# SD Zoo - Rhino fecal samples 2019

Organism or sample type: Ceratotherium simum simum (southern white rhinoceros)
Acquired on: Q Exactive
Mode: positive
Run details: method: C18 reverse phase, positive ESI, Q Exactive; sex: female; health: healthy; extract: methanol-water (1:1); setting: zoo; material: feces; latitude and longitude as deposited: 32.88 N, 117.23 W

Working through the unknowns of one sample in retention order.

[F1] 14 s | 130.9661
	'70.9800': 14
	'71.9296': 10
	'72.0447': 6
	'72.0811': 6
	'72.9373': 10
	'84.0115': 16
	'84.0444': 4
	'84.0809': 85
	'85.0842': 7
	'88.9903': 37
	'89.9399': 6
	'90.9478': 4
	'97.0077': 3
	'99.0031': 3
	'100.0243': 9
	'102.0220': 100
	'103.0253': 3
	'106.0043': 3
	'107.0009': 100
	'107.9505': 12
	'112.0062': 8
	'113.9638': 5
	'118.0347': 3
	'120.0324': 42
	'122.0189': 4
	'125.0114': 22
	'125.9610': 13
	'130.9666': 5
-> Probably not a sample metabolite as such: iron adduct ion, FeC2H5NO2+. A better scan would help confirm this. (p = 0.95)

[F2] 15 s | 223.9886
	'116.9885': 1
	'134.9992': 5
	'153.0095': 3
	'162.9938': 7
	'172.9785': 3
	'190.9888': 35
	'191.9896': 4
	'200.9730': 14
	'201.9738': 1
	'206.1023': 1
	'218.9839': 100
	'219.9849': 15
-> Reads as metal adduct ion. (p = 0.58)

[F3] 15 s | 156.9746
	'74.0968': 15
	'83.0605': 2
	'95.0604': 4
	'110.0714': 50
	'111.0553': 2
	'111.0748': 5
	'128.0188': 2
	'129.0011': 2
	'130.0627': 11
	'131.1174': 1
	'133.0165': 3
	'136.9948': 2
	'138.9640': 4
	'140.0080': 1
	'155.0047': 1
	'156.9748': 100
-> Not annotated.

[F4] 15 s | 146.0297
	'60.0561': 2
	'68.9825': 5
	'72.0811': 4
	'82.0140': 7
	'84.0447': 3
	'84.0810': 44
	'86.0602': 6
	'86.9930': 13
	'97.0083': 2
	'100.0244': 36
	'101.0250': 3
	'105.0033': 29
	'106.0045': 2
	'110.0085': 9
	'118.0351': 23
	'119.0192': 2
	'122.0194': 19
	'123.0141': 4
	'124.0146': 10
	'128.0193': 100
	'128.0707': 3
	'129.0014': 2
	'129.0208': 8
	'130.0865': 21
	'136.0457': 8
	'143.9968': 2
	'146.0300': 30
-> Probably not a sample metabolite as such: magnesium adduct ion, MgC3H8NO4+. (p = 0.67)

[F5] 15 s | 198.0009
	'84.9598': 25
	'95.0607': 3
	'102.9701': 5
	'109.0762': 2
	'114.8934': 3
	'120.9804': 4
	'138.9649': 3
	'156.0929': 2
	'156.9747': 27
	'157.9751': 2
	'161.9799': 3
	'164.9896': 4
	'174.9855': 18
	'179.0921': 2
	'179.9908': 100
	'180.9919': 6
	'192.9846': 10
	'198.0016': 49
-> Ion C5H5NNaO6+, likely [M+Na]+ of C5H5NO6; structure open. (p = 0.72).
Assigned peaks: 198.0016 C5H5NNaO6+ precursor; 179.9908 C5H3NNaO5+; 156.9747 C3H2NaO6+
Candidates for C5H5NO6 [M+Na]+, with the chance of each: N=C(C(=O)O)C(C(=O)O)C(=O)O (in silico) (11%); O=C1NC(=O)C(O)(O)C(O)=C1O (in silico) (4%); not listed (85%)

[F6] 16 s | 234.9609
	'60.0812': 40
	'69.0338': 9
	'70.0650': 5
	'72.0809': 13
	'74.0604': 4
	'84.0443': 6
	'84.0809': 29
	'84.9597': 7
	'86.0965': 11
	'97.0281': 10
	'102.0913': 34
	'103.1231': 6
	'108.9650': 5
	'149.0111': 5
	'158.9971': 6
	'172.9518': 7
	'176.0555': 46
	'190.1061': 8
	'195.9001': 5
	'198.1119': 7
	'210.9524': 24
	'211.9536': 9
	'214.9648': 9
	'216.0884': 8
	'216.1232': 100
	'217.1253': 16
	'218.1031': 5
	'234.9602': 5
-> Reads as inorganic or metal-containing ion. A better scan would help confirm this. (p = 0.78)

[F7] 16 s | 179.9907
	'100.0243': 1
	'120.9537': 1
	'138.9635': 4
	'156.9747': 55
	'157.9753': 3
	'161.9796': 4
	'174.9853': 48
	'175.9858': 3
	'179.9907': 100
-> Reads as inorganic or metal-containing ion. (p = 0.80)

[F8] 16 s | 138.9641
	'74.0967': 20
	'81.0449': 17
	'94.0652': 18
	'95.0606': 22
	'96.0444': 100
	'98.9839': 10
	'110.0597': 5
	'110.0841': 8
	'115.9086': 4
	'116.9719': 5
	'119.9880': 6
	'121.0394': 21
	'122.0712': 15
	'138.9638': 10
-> No confident match or formula.

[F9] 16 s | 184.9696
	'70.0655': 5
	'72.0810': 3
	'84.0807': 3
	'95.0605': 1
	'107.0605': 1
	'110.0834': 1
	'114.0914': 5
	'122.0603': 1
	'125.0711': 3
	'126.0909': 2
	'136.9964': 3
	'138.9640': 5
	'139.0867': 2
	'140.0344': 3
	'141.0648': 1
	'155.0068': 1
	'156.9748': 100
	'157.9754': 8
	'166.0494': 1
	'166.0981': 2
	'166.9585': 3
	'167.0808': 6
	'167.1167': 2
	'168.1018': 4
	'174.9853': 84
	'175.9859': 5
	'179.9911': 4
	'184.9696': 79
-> Reads as inorganic or metal-containing ion. A better scan would help confirm this. (p = 0.78)

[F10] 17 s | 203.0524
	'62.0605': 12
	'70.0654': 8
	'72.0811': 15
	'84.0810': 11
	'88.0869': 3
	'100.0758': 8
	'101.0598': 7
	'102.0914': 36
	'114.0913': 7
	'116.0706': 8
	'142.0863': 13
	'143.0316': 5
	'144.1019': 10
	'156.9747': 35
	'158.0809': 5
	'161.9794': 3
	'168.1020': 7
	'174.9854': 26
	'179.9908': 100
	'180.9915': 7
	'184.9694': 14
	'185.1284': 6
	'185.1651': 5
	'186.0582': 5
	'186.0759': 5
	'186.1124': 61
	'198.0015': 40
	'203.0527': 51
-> Fragments with one fitting formula: 101.0598 C5H9O2+.

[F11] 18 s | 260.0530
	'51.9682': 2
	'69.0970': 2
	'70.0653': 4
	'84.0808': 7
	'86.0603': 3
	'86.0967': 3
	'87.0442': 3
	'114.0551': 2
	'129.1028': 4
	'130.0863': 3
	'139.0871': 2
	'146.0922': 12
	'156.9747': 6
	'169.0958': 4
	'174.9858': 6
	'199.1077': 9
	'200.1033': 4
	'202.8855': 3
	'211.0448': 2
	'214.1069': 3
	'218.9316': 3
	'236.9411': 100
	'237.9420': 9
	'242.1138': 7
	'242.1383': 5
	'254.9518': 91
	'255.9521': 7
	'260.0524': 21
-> Tentative composition C8H15KNO6+. This ion alone may not settle the call. Much of the strong signal is not assigned to this ion.

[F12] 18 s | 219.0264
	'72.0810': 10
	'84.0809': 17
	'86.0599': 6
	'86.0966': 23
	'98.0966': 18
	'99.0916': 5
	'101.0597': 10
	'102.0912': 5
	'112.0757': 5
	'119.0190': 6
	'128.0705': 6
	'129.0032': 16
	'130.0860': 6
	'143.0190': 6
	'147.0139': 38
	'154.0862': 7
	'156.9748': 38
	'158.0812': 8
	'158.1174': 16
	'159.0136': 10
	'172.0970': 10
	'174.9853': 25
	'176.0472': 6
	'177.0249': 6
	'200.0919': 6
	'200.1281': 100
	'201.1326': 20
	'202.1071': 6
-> Fragments with one fitting formula: 86.0599 C4H8NO+.

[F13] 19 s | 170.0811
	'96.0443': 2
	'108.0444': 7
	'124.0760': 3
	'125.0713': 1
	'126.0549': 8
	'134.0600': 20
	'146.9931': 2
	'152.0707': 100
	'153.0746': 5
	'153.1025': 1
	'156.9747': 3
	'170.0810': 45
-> [M+H]+ of C8H11NO3, probably pyridoxine, Cc1ncc(CO)c(CO)c1O. Likely class: Pyridines and derivatives. (p = 0.80).
Assigned peaks: 170.0810 C8H12NO3+ precursor; 152.0707 C8H10NO2+; 134.0600 C8H8NO+; 126.0549 C6H8NO2+; 108.0444 C6H6NO+
Candidates for C8H11NO3 [M+H]+, with the chance of each: pyridoxine, Cc1ncc(CO)c(CO)c1O (80%); not listed (20%)

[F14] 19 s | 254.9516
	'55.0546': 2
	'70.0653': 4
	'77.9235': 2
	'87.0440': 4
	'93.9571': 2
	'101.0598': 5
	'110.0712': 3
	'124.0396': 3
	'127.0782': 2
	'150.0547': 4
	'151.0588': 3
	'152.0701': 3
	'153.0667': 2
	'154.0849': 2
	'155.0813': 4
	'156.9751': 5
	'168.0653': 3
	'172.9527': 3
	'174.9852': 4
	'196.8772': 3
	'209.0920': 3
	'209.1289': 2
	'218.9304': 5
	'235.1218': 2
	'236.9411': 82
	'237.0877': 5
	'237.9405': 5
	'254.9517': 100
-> Reads as inorganic or metal-containing ion. A better scan would help confirm this. (p = 0.78)

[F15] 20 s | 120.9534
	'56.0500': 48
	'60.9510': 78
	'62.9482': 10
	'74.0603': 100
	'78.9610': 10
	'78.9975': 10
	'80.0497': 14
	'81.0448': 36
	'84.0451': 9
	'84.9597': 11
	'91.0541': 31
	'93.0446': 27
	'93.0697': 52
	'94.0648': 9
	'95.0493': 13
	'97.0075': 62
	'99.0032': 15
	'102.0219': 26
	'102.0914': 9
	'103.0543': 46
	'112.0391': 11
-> No annotation.

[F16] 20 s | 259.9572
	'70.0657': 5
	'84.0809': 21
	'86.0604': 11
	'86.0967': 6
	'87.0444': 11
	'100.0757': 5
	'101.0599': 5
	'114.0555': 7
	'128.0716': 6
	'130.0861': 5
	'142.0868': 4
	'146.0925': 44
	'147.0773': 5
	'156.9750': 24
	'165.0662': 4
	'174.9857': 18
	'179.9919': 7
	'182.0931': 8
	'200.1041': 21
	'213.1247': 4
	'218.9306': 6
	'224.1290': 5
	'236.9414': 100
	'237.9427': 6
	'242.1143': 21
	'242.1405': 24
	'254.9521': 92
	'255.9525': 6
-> Not annotated.

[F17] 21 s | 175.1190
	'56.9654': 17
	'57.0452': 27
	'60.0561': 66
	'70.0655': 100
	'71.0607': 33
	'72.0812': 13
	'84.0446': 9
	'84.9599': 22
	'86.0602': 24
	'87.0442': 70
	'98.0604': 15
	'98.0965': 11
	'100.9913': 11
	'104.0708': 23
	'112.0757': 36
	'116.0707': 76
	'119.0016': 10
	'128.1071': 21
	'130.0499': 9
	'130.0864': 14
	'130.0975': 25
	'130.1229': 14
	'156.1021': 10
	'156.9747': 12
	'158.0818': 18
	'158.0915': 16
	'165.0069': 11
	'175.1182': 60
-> [M+H]+ of C6H14N4O2, probably Arginine, NC(N)=NCCCC(N)C(=O)O. Likely class: Carboxylic acids and derivatives. (p = 0.81).
Assigned peaks: 175.1182 C6H15N4O2+ precursor; 158.0915 C6H12N3O2+; 130.0975 C5H12N3O+; 116.0707 C5H10NO2+ (*CCCC(N)C(=O)O); 104.0708 C4H10NO2+ (*CCC(N)C(=O)O); 98.0604 C5H8NO+; 87.0442 C4H7O2+; 86.0602 C4H8NO+; 84.0446 C4H6NO+; 72.0812 C4H10N+; 71.0607 C3H7N2+; 70.0655 C4H8N+; 57.0452 C2H5N2+
Candidates for C6H14N4O2 [M+H]+, with the chance of each: Arginine, NC(N)=NCCCC(N)C(=O)O (81%); not listed (19%)

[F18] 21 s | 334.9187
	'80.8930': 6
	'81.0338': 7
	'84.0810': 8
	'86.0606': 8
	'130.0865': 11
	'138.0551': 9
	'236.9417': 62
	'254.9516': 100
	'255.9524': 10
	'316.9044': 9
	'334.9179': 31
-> Reads as inorganic or metal-containing ion. (p = 0.80)

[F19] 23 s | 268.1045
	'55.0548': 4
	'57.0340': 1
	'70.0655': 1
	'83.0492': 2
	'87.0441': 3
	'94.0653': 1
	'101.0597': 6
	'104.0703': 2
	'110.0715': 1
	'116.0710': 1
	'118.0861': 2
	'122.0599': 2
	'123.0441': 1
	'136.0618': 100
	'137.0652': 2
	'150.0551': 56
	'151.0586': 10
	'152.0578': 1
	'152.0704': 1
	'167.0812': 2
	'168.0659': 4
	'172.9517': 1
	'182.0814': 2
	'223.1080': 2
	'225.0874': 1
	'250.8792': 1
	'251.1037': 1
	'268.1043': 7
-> [M+H]+ of C10H13N5O4, probably Adenosine, Nc1ncnc2c1ncn2C1OC(CO)C(O)C1O. Likely class: Purine nucleosides. (p = 0.75).
Assigned peaks: 268.1043 C10H14N5O4+ precursor; 168.0659 C8H10NO3+; 150.0551 C8H8NO2+; 136.0618 C5H6N5+ protonated adenine; 101.0597 C5H9O2+
Candidates for C10H13N5O4 [M+H]+, with the chance of each: Adenosine, Nc1ncnc2c1ncn2C1OC(CO)C(O)C1O (75%); not listed (25%)
